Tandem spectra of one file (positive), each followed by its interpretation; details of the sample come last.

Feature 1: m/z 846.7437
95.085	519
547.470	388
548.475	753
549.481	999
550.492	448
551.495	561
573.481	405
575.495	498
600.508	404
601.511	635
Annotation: Composition C53H98NO6+; not identified further. The selected precursor is its M+2 isotope peak. tR 26.8 min.

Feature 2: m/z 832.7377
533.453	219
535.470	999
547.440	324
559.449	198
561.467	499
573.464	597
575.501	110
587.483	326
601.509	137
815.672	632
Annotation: Composition C52H98NO6+; not identified further. This scan alone may not settle the call. Much of the strong signal is not assigned to this ion. tR 26.9 min.

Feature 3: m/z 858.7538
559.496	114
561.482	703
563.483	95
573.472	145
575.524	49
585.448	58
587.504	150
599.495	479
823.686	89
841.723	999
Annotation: Composition C54H100NO6+; not identified further. This scan alone may not settle the call. tR 27.0 min.

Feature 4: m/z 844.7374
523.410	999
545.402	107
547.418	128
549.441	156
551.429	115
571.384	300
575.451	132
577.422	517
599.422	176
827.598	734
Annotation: Tentative composition C53H98NO6+. This scan alone may not settle the call. Much of the strong signal is not assigned to this ion. tR 27.1 min.

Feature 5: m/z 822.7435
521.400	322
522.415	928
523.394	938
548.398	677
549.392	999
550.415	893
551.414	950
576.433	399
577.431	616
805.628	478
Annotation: Tentative composition C51H98NO6+. The selected precursor is its M+2 isotope peak. tR 27.1 min.

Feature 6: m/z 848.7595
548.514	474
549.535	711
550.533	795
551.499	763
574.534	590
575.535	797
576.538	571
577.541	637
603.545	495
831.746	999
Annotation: Tentative composition C53H100NO6+. The selected precursor is its M+2 isotope peak. tR 27.1 min.

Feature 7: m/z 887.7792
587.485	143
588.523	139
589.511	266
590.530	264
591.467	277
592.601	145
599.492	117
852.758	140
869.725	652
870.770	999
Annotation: Tentative composition C55H103N2O6+. Another ion of the same compound would help confirm this. tR 27.2 min.

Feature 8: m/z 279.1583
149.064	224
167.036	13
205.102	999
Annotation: Tentative composition C16H23O4+. This scan alone may not settle the call. tR 27.3 min.

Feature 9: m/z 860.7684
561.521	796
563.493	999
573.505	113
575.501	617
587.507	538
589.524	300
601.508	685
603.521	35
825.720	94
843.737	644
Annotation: Composition C54H102NO6+; not identified further. This scan alone may not settle the call. tR 27.4 min.

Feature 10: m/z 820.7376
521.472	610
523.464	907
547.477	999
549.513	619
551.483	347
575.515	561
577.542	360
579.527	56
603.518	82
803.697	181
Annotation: Composition C51H98NO6+; not identified further. tR 27.4 min.

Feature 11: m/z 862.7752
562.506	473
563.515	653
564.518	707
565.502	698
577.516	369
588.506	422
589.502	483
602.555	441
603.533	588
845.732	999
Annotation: Composition C54H102NO6+; not identified further. The selected precursor is its M+2 isotope peak. tR 27.4 min.

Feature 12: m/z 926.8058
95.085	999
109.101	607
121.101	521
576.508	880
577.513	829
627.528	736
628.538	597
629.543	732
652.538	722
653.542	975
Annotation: Composition C59H106NO6+; not identified further. The selected precursor is its M+2 isotope peak. tR 27.5 min.

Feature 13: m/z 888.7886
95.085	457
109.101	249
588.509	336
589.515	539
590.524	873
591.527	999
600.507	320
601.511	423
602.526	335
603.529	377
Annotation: Composition C56H104NO6+; not identified further. The selected precursor is its M+2 isotope peak. tR 27.5 min.

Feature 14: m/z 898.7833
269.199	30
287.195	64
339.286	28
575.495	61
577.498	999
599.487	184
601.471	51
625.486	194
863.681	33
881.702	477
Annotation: Tentative composition C57H104NO6+. Much of the strong signal is not assigned to this ion. tR 27.6 min.

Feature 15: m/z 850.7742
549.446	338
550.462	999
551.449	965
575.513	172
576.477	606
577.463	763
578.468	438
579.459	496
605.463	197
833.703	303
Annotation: Tentative composition C53H102NO6+. The selected precursor is its M+2 isotope peak. tR 27.6 min.

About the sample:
Acquired on: LTQ Velos ETD
Method: LC-MS/MS lipidomics positive mode
Run type: pooled QC
Study: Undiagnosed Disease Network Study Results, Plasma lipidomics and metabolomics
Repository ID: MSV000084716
